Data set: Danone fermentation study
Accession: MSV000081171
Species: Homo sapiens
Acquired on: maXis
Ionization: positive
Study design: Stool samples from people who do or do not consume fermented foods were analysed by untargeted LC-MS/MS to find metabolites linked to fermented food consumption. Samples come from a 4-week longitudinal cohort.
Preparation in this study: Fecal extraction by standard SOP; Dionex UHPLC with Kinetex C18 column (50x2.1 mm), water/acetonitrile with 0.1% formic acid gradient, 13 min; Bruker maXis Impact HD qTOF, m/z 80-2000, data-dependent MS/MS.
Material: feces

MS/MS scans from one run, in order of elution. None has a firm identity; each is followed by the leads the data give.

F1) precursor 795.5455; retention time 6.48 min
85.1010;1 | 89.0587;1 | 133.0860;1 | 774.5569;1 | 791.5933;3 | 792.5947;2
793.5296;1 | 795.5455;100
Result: Ion formula probably C39H80NaO14+. Another ion of the same compound would help confirm this.

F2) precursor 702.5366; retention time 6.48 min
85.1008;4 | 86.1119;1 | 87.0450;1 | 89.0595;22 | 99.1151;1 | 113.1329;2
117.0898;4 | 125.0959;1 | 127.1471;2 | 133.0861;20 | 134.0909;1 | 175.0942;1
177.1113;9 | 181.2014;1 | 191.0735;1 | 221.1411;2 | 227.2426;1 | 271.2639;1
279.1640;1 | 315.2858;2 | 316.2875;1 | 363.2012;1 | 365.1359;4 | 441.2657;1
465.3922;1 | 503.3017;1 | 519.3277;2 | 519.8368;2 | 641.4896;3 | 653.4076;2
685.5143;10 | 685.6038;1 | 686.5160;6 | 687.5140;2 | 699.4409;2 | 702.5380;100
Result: Tentatively CCCCCCCCCCCCCOCCOCCOCCOCCOCCOCCOCCOCCOCCOCCOCCO or a related isomer (C35H72O12, [M+NH4]+).
Fragment ions: m/z 702.5380 C35H76NO12+ precursor; m/z 363.2012 C17H31O8+; m/z 271.2639 C17H35O2+; m/z 177.1113 C8H17O4+; m/z 133.0861 C6H13O3+; m/z 127.1471 C9H19+; m/z 125.0959 C8H13O+; m/z 113.1329 C8H17+; m/z 89.0595 C4H9O2+; m/z 85.1008 C6H13+
Candidates for C35H72O12 [M+NH4]+, with the chance of each: CCCCCCCCCCCCCOCCOCCOCCOCCOCCOCCOCCOCCOCCOCCOCCO: 0.41; CC(C)CCCCCCCCCCOCCOCCOCCOCCOCCOCCOCCOCCOCCOCCOCCO: 0.07; not listed: 0.52

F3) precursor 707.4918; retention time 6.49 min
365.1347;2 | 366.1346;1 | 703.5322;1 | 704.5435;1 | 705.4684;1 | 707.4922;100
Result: Ion formula probably C35H72NaO12+. Another ion of the same compound would help confirm this.

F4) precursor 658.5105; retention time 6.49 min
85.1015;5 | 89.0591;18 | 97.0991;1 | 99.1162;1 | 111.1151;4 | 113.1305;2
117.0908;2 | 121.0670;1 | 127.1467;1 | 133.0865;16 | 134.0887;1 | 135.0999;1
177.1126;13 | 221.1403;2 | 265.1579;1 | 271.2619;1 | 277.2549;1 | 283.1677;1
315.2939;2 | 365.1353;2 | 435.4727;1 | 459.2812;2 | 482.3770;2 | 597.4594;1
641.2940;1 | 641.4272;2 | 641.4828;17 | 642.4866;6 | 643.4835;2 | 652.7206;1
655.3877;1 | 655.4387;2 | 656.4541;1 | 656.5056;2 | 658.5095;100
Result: Tentatively C13-Alcohol-10-ethoxylate, CCCCCCCCCCCCCOCCOCCOCCOCCOCCOCCOCCOCCOCCOCCO or a related isomer (C33H68O11, [M+NH4]+). Likely class: Organooxygen compounds.
Fragment ions: m/z 641.4828 C33H69O11+ loss of NH3; m/z 597.4594 C31H65O10+ loss of C2H7NO; m/z 459.2812 C20H43O11+; m/z 283.1677 C19H23O2+; m/z 271.2619 C17H35O2+; m/z 265.1579 C19H21O+; m/z 177.1126 C8H17O4+; m/z 133.0865 C6H13O3+; m/z 117.0908 C6H13O2+; m/z 99.1162 C7H15+; m/z 89.0591 C4H9O2+; m/z 85.1015 C6H13+
Candidates for C33H68O11 [M+NH4]+, with the chance of each: C13-Alcohol-10-ethoxylate, CCCCCCCCCCCCCOCCOCCOCCOCCOCCOCCOCCOCCOCCOCCO: 0.40; CC(C)CCCCCCCCCCOCCOCCOCCOCCOCCOCCOCCOCCOCCOCCO: 0.07; not listed: 0.53

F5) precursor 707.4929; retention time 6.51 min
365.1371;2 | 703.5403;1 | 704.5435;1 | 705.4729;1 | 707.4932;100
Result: Ion formula probably C35H72NaO12+. Another ion of the same compound would help confirm this.

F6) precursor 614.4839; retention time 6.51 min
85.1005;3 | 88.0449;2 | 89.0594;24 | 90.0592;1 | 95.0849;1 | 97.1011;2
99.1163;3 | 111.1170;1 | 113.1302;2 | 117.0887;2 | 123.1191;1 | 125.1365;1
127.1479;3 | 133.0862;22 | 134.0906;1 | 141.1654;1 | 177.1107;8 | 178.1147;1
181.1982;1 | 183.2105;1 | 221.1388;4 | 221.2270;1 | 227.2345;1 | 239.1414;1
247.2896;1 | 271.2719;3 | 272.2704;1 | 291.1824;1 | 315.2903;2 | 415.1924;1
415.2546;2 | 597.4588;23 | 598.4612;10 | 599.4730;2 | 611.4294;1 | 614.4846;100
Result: Tentatively CCCCCCCCCCCCCOCCOCCOCCOCCOCCOCCOCCOCCOCCO or a related isomer (C31H64O10, [M+NH4]+).
Fragment ions: m/z 614.4846 C31H68NO10+ precursor; m/z 597.4588 C31H65O10+ loss of NH3; m/z 415.2546 C18H39O10+; m/z 315.2903 C19H39O3+; m/z 239.1414 C17H19O+; m/z 221.2270 C16H29+; m/z 221.1388 C10H21O5+; m/z 183.2105 C13H27+; m/z 133.0862 C6H13O3+; m/z 127.1479 C9H19+; m/z 111.1170 C8H15+; m/z 99.1163 C7H15+; m/z 97.1011 C7H13+; m/z 89.0594 C4H9O2+; m/z 85.1005 C6H13+
Candidates for C31H64O10 [M+NH4]+, with the chance of each: CCCCCCCCCCCCCOCCOCCOCCOCCOCCOCCOCCOCCOCCO: 0.37; CC(C)CCCCCCCCCCOCCOCCOCCOCCOCCOCCOCCOCCOCCO: 0.06; CCCCCCCCCCC(C)COCCOCCOCCOCCOCCOCCOCCOCCOCCO: 0.04; not listed: 0.53

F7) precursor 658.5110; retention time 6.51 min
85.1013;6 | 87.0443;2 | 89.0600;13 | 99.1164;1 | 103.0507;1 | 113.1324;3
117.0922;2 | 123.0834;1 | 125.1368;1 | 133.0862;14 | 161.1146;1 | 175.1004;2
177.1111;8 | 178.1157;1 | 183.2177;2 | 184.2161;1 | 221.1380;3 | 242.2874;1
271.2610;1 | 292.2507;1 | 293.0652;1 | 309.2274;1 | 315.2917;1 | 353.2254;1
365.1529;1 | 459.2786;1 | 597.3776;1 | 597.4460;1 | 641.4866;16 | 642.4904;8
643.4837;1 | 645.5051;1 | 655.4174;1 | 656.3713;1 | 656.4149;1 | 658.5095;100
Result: Composition C33H72NO11+; not identified further.
Fragment ions: m/z 658.5095 C33H72NO11+ precursor; m/z 459.2786 C20H43O11+; m/z 309.2274 C15H33O6+; m/z 221.1380 C10H21O5+; m/z 177.1111 C8H17O4+; m/z 133.0862 C6H13O3+; m/z 113.1324 C8H17+; m/z 99.1164 C7H15+; m/z 89.0600 C4H9O2+; m/z 87.0443 C4H7O2+; m/z 85.1013 C6H13+

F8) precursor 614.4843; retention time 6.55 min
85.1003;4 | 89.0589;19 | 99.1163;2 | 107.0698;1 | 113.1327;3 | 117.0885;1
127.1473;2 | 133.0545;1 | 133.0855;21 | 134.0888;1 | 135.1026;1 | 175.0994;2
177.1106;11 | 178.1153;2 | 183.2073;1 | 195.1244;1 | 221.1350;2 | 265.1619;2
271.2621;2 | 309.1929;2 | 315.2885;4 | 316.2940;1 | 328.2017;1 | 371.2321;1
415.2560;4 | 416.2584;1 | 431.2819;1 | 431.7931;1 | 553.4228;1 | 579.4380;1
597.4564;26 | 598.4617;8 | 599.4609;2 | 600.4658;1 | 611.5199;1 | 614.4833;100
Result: Tentatively CCCCCCCCCCCCCOCCOCCOCCOCCOCCOCCOCCOCCOCCO or a related isomer (C31H64O10, [M+NH4]+).
Fragment ions: m/z 614.4833 C31H68NO10+ precursor; m/z 597.4564 C31H65O10+ loss of NH3; m/z 315.2885 C19H39O3+; m/z 271.2621 C17H35O2+; m/z 133.0855 C6H13O3+; m/z 127.1473 C9H19+; m/z 113.1327 C8H17+; m/z 107.0698 C4H11O3+; m/z 99.1163 C7H15+; m/z 89.0589 C4H9O2+; m/z 85.1003 C6H13+
Candidates for C31H64O10 [M+NH4]+, with the chance of each: CCCCCCCCCCCCCOCCOCCOCCOCCOCCOCCOCCOCCOCCO: 0.37; CC(C)CCCCCCCCCCOCCOCCOCCOCCOCCOCCOCCOCCOCCO: 0.06; CCCCCCCCCCC(C)COCCOCCOCCOCCOCCOCCOCCOCCOCCO: 0.04; not listed: 0.53
